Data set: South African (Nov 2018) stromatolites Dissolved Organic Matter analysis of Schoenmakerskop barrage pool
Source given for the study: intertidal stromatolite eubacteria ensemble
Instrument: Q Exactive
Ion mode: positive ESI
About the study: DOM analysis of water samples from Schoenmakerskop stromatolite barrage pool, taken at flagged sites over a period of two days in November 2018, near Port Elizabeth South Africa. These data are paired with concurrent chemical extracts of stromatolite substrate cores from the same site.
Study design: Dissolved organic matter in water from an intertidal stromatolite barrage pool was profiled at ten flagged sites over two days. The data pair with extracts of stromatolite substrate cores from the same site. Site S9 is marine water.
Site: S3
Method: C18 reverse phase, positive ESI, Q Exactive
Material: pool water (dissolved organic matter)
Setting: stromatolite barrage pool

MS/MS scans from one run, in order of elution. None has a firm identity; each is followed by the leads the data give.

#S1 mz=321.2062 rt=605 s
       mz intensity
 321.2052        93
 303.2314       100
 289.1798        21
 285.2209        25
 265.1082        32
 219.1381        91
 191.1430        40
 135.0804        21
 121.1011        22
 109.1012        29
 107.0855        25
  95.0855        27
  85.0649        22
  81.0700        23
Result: Ion formula C19H29O4+; adduct and structure open. (p = 1.00).
Peak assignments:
- 321.2052 C19H29O4+ (precursor)
- 289.1798 C18H25O3+ loss of CH4O
- 219.1381 C14H19O2+
- 191.1430 C13H19O+
- 135.0804 C9H11O+
- 109.1012 C8H13+
- 107.0855 C8H11+
- 95.0855 C7H11+
- 85.0649 C5H9O+
- 81.0700 C6H9+

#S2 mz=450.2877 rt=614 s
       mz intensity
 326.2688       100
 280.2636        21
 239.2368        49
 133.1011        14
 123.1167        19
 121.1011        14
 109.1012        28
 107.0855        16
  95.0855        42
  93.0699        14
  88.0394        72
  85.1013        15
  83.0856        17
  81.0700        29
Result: Formula candidates: C22H44NO6S+ (100% of fragment height). Assuming C22H44NO6S+: peaks explained: 326.2688 C19H36NO3+, 280.2636 C18H34NO+, 239.2368 C16H31O+, 123.1167 C9H15+, 109.1012 C8H13+, 107.0855 C8H11+, 95.0855 C7H11+, 93.0699 C7H9+, 88.0394 C3H6NO2+, 85.1013 C6H13+, 83.0856 C6H11+, 81.0700 C6H9+.

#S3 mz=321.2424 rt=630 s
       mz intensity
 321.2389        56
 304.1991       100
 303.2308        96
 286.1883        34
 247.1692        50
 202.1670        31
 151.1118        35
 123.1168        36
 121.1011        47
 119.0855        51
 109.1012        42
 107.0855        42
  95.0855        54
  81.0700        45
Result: Neutral losses: H2O to 303.2308. Low-mass fragments fit 151.1118 C10H15O+, 123.1168 C9H15+, 119.0855 C9H11+, 109.1012 C8H13+, 107.0855 C8H11+, 95.0855 C7H11+, 81.0700 C6H9+.

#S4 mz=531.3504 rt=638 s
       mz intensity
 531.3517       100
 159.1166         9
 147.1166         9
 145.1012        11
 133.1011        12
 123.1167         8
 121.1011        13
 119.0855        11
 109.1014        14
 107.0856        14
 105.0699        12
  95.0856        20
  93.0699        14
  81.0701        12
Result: Ion formula probably C32H51O4S+. (p = 0.65).
Peak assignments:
- 531.3517 C32H51O4S+ (precursor)
- 159.1166 C12H15+
- 147.1166 C11H15+
- 145.1012 C11H13+
- 123.1167 C9H15+
- 119.0855 C9H11+
- 109.1014 C8H13+
- 107.0856 C8H11+
- 105.0699 C8H9+
- 95.0856 C7H11+
- 93.0699 C7H9+
- 81.0701 C6H9+

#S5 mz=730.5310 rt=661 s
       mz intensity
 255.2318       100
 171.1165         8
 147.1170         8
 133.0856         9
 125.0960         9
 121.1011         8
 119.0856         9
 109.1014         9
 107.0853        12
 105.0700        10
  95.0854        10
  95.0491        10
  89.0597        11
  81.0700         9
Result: Ion formula probably C36H76NO13+. The call may need more than this one scan. (p = 0.57).
Peak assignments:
- 255.2318 C16H31O2+
- 171.1165 C13H15+
- 147.1170 C11H15+
- 125.0960 C8H13O+
- 119.0856 C9H11+
- 109.1014 C8H13+
- 107.0853 C8H11+
- 105.0700 C8H9+
- 95.0854 C7H11+
- 95.0491 C6H7O+
- 89.0597 C4H9O2+
- 81.0700 C6H9+
Structure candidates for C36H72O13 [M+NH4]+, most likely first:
- CCCCCCCCCCCCCC(=O)OCCOCCOCCOCCOCCOCCOCCOCCOCCOCCOCCO, p=34%
- something else, p=66%

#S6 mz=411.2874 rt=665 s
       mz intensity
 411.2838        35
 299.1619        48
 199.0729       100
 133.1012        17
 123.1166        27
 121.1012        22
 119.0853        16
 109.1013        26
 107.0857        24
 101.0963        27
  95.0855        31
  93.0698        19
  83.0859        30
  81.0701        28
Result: Formula candidates: C20H44O6P+ (96% of fragment height); C25H40NaO3+ (96% of fragment height). The first would be C20H43O6P as [M+H]+. Assuming C20H44O6P+: main product ions: 299.1619 C12H28O6P+, 199.0729 C6H16O5P+, 123.1166 C9H15+, 119.0853 C9H11+, 109.1013 C8H13+, 107.0857 C8H11+, 101.0963 C6H13O+, 95.0855 C7H11+, 93.0698 C7H9+, 83.0859 C6H11+, 81.0701 C6H9+.

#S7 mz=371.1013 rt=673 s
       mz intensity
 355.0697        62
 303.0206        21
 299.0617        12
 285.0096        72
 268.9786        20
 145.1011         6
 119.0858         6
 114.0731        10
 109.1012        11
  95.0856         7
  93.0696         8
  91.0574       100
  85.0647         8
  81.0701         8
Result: Low-mass fragments fit 145.1011 C11H13+, 119.0858 C9H11+, 109.1012 C8H13+, 95.0856 C7H11+, 93.0696 C7H9+, 85.0647 C5H9O+, 81.0701 C6H9+.

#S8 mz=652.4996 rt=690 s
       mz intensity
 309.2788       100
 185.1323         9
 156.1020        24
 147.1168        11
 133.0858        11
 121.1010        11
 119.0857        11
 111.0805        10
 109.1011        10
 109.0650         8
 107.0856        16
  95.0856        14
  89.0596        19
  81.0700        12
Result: Ion formula C34H70NO10+; adduct and structure open. Likely class: Fatty Acyls. A better scan would help confirm this. (p = 0.97).
Peak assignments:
- 309.2788 C20H37O2+
- 185.1323 C14H17+
- 156.1020 C8H14NO2+
- 147.1168 C11H15+
- 119.0857 C9H11+
- 111.0805 C7H11O+
- 109.1011 C8H13+
- 109.0650 C7H9O+
- 107.0856 C8H11+
- 95.0856 C7H11+
- 81.0700 C6H9+

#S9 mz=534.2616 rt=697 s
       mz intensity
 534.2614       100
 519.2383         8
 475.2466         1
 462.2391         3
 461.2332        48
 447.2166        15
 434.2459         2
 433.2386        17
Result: Formula candidates: C28H41NO7P+ (91% of fragment height). The first would be C28H40NO7P as [M+H]+.

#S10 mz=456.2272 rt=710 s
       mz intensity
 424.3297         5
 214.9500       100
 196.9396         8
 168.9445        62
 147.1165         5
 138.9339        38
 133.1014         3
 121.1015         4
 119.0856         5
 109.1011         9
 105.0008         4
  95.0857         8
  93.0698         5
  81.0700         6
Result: Low-mass fragments fit 109.1011 C8H13+, 95.0857 C7H11+, 81.0700 C6H9+.

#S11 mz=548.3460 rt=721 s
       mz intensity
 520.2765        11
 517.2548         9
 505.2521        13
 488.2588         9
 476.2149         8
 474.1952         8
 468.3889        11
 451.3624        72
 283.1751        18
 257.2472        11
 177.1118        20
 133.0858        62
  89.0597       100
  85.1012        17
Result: Tentatively CCCCCCCCCCCCOCCOCCOCCOCCOCCOCCOS(=O)(=O)O or a related isomer (C24H50O10S, [M+NH4]+). Likely class: Organic sulfuric acids and derivatives. (p = 0.68).
Peak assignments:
- 451.3624 C24H51O7+ loss of H3NO3S
- 283.1751 C12H27O7+
- 257.2472 C16H33O2+
- 177.1118 C8H17O4+
- 89.0597 C4H9O2+
- 85.1012 C6H13+
Structure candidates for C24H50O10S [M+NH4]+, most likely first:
- CCCCCCCCCCCCOCCOCCOCCOCCOCCOCCOS(=O)(=O)O, p=68%
- something else, p=32%

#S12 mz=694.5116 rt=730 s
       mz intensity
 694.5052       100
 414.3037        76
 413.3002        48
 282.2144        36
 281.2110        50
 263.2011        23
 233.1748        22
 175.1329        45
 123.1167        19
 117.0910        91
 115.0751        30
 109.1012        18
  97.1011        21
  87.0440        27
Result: Low-mass fragments fit 123.1167 C9H15+, 117.0910 C6H13O2+, 115.0751 C6H11O2+, 109.1012 C8H13+, 97.1011 C7H13+, 87.0440 C4H7O2+.

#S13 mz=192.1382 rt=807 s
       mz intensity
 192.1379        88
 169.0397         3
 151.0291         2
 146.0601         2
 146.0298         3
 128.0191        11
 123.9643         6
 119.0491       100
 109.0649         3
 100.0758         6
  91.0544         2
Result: Ion formula C12H18NO+; adduct and structure open. Likely class: Benzene and substituted derivatives. A better scan would help confirm this. (p = 0.98).
Peak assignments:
- 192.1379 C12H18NO+ (precursor)
- 119.0491 C8H7O+ loss of C4H11N
- 100.0758 C5H10NO+ loss of C7H8
